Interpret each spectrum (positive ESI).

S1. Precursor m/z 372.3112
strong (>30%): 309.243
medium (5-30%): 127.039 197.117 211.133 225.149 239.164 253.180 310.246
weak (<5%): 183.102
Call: By mass alone: 127.039 C6H7O3+. Ranked ion formulas (unconfirmed): C21H42NO4+ (score 0.22, explains 64%). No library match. It comes off at 406 s.

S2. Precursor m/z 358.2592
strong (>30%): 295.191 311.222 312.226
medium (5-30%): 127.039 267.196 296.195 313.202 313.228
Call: Best ion formula, uncertain: C19H36NO5+. It comes off at 355 s.
Peaks: 127.039 C6H7O3+ | 267.196 C16H27O3+ (loss of C3H9NO2) | 295.191 C17H27O4+ (loss of C2H9NO) | 311.222 C18H31O4+ (loss of CH5NO) | 313.202 C17H29O5+ (loss of C2H7N)

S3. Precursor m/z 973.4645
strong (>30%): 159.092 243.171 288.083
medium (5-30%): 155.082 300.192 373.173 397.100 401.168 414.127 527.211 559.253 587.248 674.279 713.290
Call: By mass alone: 159.092 C10H11N2+. No formula scored well. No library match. It comes off at 255 s.

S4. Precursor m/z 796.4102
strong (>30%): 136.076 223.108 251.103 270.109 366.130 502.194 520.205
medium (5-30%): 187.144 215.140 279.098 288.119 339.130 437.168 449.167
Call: By mass alone: 136.076 C8H10NO+. No formula scored well. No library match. It comes off at 221 s.

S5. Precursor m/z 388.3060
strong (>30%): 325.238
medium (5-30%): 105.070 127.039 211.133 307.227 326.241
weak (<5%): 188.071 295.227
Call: Best ion formula, uncertain: C21H42NO5+. It comes off at 345 s.
Structure candidates for C21H38O5 [M+NH4]+, most likely first: 0.16 CCOC(=O)C(C)(C)C(C)(C)CCCCC(=O)CCCCCCC(=O)O | 0.07 diethyl 2,2,12,12-tetramethyl-7-oxotridecanedioate, CCOC(=O)C(C)(C)CCCCC(=O)CCCCC(C)(C)C(=O)OCC | 0.03 CCOC(=O)C(C)(C)CCCCCC(=O)CCCC(C)(C)C(=O)OCC (in silico) | 0.74 none of these
Peaks: 105.070 C8H9+ | 127.039 C6H7O3+ | 211.133 C12H19O3+ (loss of C9H23NO2) | 295.227 C18H31O3+ (loss of C3H11NO2) | 307.227 C19H31O3+ (loss of C2H11NO2) | 325.238 C19H33O4+ (loss of C2H9NO)

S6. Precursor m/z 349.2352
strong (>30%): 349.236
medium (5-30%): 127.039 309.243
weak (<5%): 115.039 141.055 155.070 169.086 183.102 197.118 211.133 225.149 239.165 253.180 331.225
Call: Neutral losses: H2O to 331.225. By mass alone: 155.070 C8H11O3+, 127.039 C6H7O3+, 115.039 C5H7O3+. Ranked ion formulas (unconfirmed): C19H34NaO4+ (score 0.33, explains 100%). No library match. It comes off at 405 s.

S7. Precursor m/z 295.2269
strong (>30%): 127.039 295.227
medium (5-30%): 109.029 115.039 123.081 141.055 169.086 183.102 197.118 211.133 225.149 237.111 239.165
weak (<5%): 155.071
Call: Likely formula C18H30O3 ([M+H]+, ion C18H31O3+). It comes off at 403 s.
Peaks: 109.029 C6H5O2+ (loss of C12H26O) | 115.039 C5H7O3+ (loss of C13H24) | 123.081 C8H11O+ (loss of C10H20O2) | 127.039 C6H7O3+ (loss of C12H24) | 141.055 C7H9O3+ (loss of C11H22) | 155.071 C8H11O3+ (loss of C10H20) | 169.086 C9H13O3+ (loss of C9H18) | 183.102 C10H15O3+ (loss of C8H16) | 197.118 C11H17O3+ (loss of C7H14) | 211.133 C12H19O3+ (loss of C6H12) | 225.149 C13H21O3+ (loss of C5H10) | 239.165 C14H23O3+ (loss of C4H8) | 295.227 C18H31O3+ precursor

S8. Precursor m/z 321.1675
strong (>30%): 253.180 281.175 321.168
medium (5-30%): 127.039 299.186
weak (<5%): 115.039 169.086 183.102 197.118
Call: Best ion formula, uncertain: C16H26NaO5+. It comes off at 327 s.
Peaks: 115.039 C5H7O3+ | 127.039 C6H7O3+ (loss of C10H19NaO2) | 169.086 C9H13O3+ (loss of C7H13NaO2) | 183.102 C10H15O3+ (loss of C6H11NaO2) | 197.118 C11H17O3+ (loss of C5H9NaO2) | 253.180 C15H25O3+ (loss of CHNaO2) | 281.175 C16H25O4+ (loss of HNaO) | 321.168 C16H26NaO5+ precursor

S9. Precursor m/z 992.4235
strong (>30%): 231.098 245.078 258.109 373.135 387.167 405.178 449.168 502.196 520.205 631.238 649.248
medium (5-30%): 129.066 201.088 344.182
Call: By mass alone: 129.066 C5H9N2O2+. No formula scored well. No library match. It comes off at 182 s.

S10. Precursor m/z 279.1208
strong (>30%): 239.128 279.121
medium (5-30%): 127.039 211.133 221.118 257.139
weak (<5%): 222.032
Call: Best ion formula, uncertain: C13H20NaO5+. This ion alone may not settle the call. It comes off at 237 s.
Peaks: 127.039 C6H7O3+ (loss of C7H13NaO2) | 211.133 C12H19O3+ (loss of CHNaO2) | 221.118 C13H17O3+ (loss of H3NaO2) | 239.128 C13H19O4+ (loss of HNaO) | 279.121 C13H20NaO5+ precursor

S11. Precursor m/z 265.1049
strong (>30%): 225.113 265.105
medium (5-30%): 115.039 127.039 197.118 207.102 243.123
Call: Likely formula C12H18O5 ([M+Na]+, ion C12H18NaO5+). This ion alone may not settle the call. It comes off at 205 s.
Peaks: 115.039 C5H7O3+ (loss of C7H11NaO2) | 127.039 C6H7O3+ (loss of C6H11NaO2) | 197.118 C11H17O3+ (loss of CHNaO2) | 207.102 C12H15O3+ (loss of H3NaO2) | 225.113 C12H17O4+ (loss of HNaO) | 265.105 C12H18NaO5+ precursor

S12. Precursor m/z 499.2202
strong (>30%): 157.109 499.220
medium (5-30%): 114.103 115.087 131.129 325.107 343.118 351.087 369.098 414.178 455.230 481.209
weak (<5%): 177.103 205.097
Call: Neutral losses: H2O to 481.209, CO2 to 455.230. By mass alone: 131.129 C5H15N4+, 115.087 C5H11N2O+. No formula scored well. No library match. It comes off at 196 s.

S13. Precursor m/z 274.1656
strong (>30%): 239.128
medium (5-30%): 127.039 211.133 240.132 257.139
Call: Best ion formula, uncertain: C13H24NO5+. It comes off at 238 s.
Peaks: 127.039 C6H7O3+ (loss of C7H17NO2) | 211.133 C12H19O3+ (loss of CH5NO2) | 239.128 C13H19O4+ (loss of H2O + NH3) | 257.139 C13H21O5+ (loss of NH3)

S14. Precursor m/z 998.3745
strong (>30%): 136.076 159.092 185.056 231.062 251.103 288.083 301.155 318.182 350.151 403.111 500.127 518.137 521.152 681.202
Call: By mass alone: 159.092 C10H11N2+, 136.076 C8H10NO+. No formula scored well. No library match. It comes off at 218 s.

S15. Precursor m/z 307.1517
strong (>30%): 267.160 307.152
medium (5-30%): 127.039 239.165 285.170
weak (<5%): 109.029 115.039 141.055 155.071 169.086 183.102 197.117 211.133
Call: Best ion formula, uncertain: C15H24NaO5+. It comes off at 298 s.
Peaks: 109.029 C6H5O2+ (loss of C9H19NaO3) | 115.039 C5H7O3+ (loss of C10H17NaO2) | 127.039 C6H7O3+ (loss of C9H17NaO2) | 141.055 C7H9O3+ (loss of C8H15NaO2) | 155.071 C8H11O3+ (loss of C7H13NaO2) | 169.086 C9H13O3+ (loss of C6H11NaO2) | 183.102 C10H15O3+ (loss of C5H9NaO2) | 197.117 C11H17O3+ (loss of C4H7NaO2) | 211.133 C12H19O3+ (loss of C3H5NaO2) | 239.165 C14H23O3+ (loss of CHNaO2) | 267.160 C15H23O4+ (loss of HNaO) | 307.152 C15H24NaO5+ precursor

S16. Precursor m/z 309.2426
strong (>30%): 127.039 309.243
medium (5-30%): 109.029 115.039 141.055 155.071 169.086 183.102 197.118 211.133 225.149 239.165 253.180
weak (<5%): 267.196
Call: Likely formula C19H32O3 ([M+H]+, ion C19H33O3+). It comes off at 405 s.
Peaks: 109.029 C6H5O2+ | 115.039 C5H7O3+ (loss of C14H26) | 127.039 C6H7O3+ (loss of C13H26) | 141.055 C7H9O3+ (loss of C12H24) | 155.071 C8H11O3+ (loss of C11H22) | 169.086 C9H13O3+ (loss of C10H20) | 183.102 C10H15O3+ (loss of C9H18) | 197.118 C11H17O3+ (loss of C8H16) | 211.133 C12H19O3+ (loss of C7H14) | 225.149 C13H21O3+ (loss of C6H12) | 239.165 C14H23O3+ (loss of C5H10) | 253.180 C15H25O3+ (loss of C4H8) | 267.196 C16H27O3+ (loss of C3H6) | 309.243 C19H33O3+ precursor

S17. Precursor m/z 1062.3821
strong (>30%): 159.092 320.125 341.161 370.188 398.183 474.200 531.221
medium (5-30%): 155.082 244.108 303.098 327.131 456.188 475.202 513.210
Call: By mass alone: 159.092 C10H11N2+, 155.082 C7H11N2O2+. No formula scored well. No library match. It comes off at 195 s.

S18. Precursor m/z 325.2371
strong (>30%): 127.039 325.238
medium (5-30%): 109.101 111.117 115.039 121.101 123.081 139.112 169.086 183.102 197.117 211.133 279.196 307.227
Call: Likely formula C19H32O4 ([M+H]+, ion C19H33O4+). It comes off at 377 s.
Peaks: 109.101 C8H13+ | 111.117 C8H15+ | 115.039 C5H7O3+ | 121.101 C9H13+ | 123.081 C8H11O+ | 127.039 C6H7O3+ (loss of C13H26O) | 139.112 C9H15O+ (loss of C10H18O3) | 169.086 C9H13O3+ (loss of C10H20O) | 183.102 C10H15O3+ (loss of C9H18O) | 197.117 C11H17O3+ (loss of C8H16O) | 211.133 C12H19O3+ (loss of C7H14O) | 279.196 C17H27O3+ (loss of C2H6O) | 307.227 C19H31O3+ (loss of H2O) | 325.238 C19H33O4+ precursor

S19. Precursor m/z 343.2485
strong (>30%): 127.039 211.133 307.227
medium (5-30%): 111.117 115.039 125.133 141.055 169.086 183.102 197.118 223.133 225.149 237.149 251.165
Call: Best ion formula, uncertain: C19H35O5+. It comes off at 296 s.
Peaks: 111.117 C8H15+ | 115.039 C5H7O3+ | 125.133 C9H17+ | 127.039 C6H7O3+ | 141.055 C7H9O3+ | 169.086 C9H13O3+ (loss of C10H22O2) | 183.102 C10H15O3+ (loss of C9H20O2) | 197.118 C11H17O3+ (loss of C8H18O2) | 211.133 C12H19O3+ (loss of C7H16O2) | 225.149 C13H21O3+ (loss of C6H14O2) | 307.227 C19H31O3+ (loss of 2 H2O)

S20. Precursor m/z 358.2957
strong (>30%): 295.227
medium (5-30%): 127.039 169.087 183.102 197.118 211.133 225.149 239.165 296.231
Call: Best ion formula, uncertain: C20H40NO4+. It comes off at 387 s.
Structure candidates for C20H36O4 [M+NH4]+, most likely first: 0.14 diethyl (E)-hexadec-6-enedioate, CCOC(=O)CCCCC=CCCCCCCCCC(=O)OCC | 0.03 dimethyl (E)-octadec-9-enedioate, COC(=O)CCCCCCCC=CCCCCCCCC(=O)OC | 0.83 none of these
Peaks: 127.039 C6H7O3+ | 169.087 C9H13O3+ (loss of C11H27NO) | 183.102 C10H15O3+ (loss of C10H25NO) | 295.227 C18H31O3+ (loss of C2H9NO)

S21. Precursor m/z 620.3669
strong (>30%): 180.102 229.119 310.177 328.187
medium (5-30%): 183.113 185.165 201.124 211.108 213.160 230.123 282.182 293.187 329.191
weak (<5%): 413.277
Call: Best ion formula, uncertain: C31H50N5O8+. It comes off at 257 s.
Peaks: 180.102 C10H14NO2+ | 183.113 C9H15N2O2+ | 185.165 C10H21N2O+ | 201.124 C9H17N2O3+ | 211.108 C10H15N2O3+ | 213.160 C11H21N2O2+ | 229.119 C10H17N2O4+ | 282.182 C14H24N3O3+ | 293.187 C16H25N2O3+ | 310.177 C15H24N3O4+ | 328.187 C15H26N3O5+ | 413.277 C20H37N4O5+

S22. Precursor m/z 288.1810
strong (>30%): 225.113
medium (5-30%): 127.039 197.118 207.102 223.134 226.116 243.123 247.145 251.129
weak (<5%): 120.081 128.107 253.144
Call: Best ion formula, uncertain: C14H26NO5+. It comes off at 204 s.
Peaks: 120.081 C8H10N+ (loss of C6H16O5) | 127.039 C6H7O3+ (loss of C8H19NO2) | 128.107 C7H14NO+ (loss of C7H12O4) | 197.118 C11H17O3+ (loss of C3H9NO2) | 207.102 C12H15O3+ (loss of C2H11NO2) | 223.134 C13H19O3+ (loss of CH7NO2) | 225.113 C12H17O4+ (loss of C2H9NO) | 243.123 C12H19O5+ (loss of C2H7N) | 253.144 C14H21O4+ (loss of H2O + NH3)

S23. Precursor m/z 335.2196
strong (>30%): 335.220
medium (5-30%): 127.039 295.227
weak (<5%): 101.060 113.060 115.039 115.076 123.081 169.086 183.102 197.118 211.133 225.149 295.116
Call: Likely formula C18H32O4 ([M+Na]+, ion C18H32NaO4+). It comes off at 386 s.
Peaks: 101.060 C5H9O2+ | 113.060 C6H9O2+ | 115.039 C5H7O3+ | 115.076 C6H11O2+ | 123.081 C8H11O+ | 127.039 C6H7O3+ | 169.086 C9H13O3+ (loss of C9H19NaO) | 183.102 C10H15O3+ (loss of C8H17NaO) | 197.118 C11H17O3+ (loss of C7H15NaO) | 211.133 C12H19O3+ (loss of C6H13NaO) | 225.149 C13H21O3+ (loss of C5H11NaO) | 295.227 C18H31O3+ (loss of HNaO) | 335.220 C18H32NaO4+ precursor

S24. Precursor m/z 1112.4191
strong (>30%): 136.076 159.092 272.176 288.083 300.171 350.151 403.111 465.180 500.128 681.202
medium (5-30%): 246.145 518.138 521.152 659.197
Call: By mass alone: 159.092 C10H11N2+, 136.076 C8H10NO+. No formula scored well. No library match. It comes off at 191 s.

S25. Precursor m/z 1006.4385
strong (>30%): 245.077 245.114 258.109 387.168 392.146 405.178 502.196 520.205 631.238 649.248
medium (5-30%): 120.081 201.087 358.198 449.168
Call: By mass alone: 120.081 C8H10N+. No formula scored well. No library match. It comes off at 200 s.

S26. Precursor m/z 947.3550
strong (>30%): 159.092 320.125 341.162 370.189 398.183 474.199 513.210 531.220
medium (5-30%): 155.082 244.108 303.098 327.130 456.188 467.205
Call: No formula scored well. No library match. It comes off at 197 s.

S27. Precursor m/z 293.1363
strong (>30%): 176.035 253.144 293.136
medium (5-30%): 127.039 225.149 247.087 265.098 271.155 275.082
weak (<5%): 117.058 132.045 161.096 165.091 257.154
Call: Likely formula C14H22O5 ([M+Na]+, ion C14H22NaO5+). This ion alone may not settle the call. It comes off at 270 s.
Peaks: 127.039 C6H7O3+ (loss of C8H15NaO2) | 161.096 C11H13O+ (loss of C3H9NaO4) | 165.091 C10H13O2+ (loss of C4H9NaO3) | 225.149 C13H21O3+ (loss of CHNaO2) | 253.144 C14H21O4+ (loss of HNaO) | 293.136 C14H22NaO5+ precursor

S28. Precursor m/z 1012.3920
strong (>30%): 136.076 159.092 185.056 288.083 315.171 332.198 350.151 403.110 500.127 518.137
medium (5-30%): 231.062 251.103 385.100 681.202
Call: By mass alone: 159.092 C10H11N2+, 136.076 C8H10NO+. No formula scored well. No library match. It comes off at 251 s.

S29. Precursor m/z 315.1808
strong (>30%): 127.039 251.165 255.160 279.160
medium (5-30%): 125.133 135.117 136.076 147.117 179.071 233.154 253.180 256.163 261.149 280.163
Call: Likely formula C16H26O6 ([M+H]+, ion C16H27O6+). It comes off at 258 s.
Peaks: 125.133 C9H17+ (loss of C7H10O6) | 127.039 C6H7O3+ (loss of C10H20O3) | 135.117 C10H15+ (loss of C6H12O6) | 147.117 C11H15+ (loss of C5H12O6) | 233.154 C15H21O2+ (loss of CH6O4) | 251.165 C15H23O3+ (loss of CH2O2 + H2O) | 253.180 C15H25O3+ (loss of CH2O3) | 255.160 C14H23O4+ (loss of C2H4O2) | 261.149 C16H21O3+ (loss of 3 H2O) | 279.160 C16H23O4+ (loss of 2 H2O)

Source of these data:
Source: Streptomyces sp.
MS platform: Q Exactive
Sample: method: C18 reversed phase, positive mode DDA, Q Exactive; material: culture extract; medium: ISP-2 agar; extract: methanol; time: 14 days
Title: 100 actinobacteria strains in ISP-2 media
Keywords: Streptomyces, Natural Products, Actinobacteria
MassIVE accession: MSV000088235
